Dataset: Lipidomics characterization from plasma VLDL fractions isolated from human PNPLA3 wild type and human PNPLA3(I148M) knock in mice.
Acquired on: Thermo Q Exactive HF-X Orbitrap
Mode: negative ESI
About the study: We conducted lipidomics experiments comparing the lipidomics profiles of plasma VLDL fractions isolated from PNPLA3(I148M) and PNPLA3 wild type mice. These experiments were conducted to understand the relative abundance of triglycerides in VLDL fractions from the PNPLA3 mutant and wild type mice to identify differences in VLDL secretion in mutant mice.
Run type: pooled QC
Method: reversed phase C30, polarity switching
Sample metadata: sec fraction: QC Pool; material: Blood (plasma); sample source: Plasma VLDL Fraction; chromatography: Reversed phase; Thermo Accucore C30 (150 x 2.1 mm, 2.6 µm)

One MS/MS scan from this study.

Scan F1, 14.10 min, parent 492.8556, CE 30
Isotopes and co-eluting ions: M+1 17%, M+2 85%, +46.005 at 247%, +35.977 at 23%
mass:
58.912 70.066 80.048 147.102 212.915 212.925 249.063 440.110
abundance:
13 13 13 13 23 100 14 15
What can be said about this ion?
Unknown.
